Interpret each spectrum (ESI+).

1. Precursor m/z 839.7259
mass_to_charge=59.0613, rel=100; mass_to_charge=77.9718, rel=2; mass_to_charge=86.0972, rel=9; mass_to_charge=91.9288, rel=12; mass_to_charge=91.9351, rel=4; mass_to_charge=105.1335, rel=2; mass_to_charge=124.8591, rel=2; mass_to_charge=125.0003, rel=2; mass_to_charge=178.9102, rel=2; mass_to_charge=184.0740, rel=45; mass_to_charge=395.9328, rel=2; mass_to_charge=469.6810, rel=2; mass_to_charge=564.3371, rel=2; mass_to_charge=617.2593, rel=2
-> By mass alone: 86.0972 C5H12N+, 59.0613 C2H7N2+. Observed at 8.5 min.

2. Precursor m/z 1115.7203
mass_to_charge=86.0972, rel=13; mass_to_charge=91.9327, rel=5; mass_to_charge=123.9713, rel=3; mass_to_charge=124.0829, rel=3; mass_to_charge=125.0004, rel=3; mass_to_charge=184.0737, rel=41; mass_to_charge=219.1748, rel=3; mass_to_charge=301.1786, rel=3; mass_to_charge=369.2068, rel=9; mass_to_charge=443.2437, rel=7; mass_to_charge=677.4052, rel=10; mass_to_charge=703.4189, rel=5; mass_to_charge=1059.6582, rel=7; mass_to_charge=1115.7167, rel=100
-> Precursor loses C4H8 to 1059.6582. By mass alone: 86.0972 C5H12N+. Observed at 8.5 min.

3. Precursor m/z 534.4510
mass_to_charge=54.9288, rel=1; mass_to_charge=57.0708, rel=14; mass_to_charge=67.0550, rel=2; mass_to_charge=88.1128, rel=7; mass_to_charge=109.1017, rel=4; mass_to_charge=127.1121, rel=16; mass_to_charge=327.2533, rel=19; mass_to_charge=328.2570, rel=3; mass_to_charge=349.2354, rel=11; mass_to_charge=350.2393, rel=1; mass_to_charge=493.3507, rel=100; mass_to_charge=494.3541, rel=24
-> By mass alone: 88.1128 C5H14N+, 57.0708 C4H9+. Observed at 8.5 min.

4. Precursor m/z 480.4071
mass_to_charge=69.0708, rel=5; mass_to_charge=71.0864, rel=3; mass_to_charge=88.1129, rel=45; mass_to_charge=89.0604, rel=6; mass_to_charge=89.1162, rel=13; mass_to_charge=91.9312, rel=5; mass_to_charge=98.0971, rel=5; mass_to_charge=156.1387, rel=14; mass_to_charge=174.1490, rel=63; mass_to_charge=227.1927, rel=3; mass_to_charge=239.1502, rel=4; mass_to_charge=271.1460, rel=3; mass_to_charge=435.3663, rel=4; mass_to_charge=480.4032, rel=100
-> Formula candidates: C29H54NO4+ 0.40. By mass alone: 98.0971 C6H12N+, 89.0604 C4H9O2+, 88.1129 C5H14N+, 69.0708 C5H9+. Observed at 8.5 min.

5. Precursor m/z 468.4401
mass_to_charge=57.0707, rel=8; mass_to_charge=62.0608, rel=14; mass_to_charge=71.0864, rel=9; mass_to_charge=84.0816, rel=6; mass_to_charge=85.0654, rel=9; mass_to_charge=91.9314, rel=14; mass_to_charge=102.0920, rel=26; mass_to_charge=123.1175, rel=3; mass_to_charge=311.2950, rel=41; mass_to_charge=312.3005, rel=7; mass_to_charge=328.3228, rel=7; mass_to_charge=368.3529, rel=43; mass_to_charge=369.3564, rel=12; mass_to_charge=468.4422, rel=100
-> Tentatively CCCCCCCCCCCCCCCCCC(=O)OCCN1C(C)(C)CC(O)CC1(C)C or a related isomer (C29H57NO3, [M+H]+). Observed at 8.5 min.
Ranked candidates for C29H57NO3 [M+H]+: CCCCCCCCCCCCCCCCCC(=O)OCCN1C(C)(C)CC(O)CC1(C)C, p=0.69; not listed, p=0.31

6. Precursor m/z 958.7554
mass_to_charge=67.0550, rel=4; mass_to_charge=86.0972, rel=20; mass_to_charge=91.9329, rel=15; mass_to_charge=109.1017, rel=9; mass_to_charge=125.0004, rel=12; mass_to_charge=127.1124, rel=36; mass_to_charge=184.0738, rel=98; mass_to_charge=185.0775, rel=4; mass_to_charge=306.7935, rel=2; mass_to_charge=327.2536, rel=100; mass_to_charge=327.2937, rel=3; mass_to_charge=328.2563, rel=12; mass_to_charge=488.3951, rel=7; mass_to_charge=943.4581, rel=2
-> By mass alone: 109.1017 C8H13+, 86.0972 C5H12N+. Observed at 8.6 min.

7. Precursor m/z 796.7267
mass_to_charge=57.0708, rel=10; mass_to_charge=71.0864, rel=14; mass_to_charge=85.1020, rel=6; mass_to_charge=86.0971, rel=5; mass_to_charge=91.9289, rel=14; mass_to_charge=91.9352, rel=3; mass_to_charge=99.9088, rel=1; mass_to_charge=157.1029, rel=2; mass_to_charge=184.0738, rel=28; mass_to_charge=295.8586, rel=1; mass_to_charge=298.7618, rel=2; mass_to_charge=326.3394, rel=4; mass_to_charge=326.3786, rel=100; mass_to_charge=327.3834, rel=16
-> By mass alone: 86.0971 C5H12N+, 85.1020 C6H13+, 71.0864 C5H11+, 57.0708 C4H9+. Observed at 8.6 min.

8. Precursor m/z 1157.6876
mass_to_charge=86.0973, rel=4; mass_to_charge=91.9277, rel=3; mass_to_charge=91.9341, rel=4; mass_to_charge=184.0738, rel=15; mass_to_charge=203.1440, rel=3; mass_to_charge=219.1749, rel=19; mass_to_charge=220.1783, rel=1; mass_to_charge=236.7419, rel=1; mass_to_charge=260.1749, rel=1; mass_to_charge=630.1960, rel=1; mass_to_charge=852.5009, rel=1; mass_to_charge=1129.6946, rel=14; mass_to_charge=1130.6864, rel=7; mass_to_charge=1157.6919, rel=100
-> Precursor loses HCN to 1130.6864, CO to 1129.6946. By mass alone: 86.0973 C5H12N+. Observed at 8.7 min.

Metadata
Species: Homo sapiens
Mass spectrometer: Q-Exactive
Preparation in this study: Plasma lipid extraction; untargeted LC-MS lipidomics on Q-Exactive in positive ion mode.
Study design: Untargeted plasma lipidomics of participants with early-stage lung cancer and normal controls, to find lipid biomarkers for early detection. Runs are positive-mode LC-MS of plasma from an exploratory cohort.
Method: positive mode LC-MS, Q-Exactive
Clinical group: early-stage lung cancer
Material: plasma
Study: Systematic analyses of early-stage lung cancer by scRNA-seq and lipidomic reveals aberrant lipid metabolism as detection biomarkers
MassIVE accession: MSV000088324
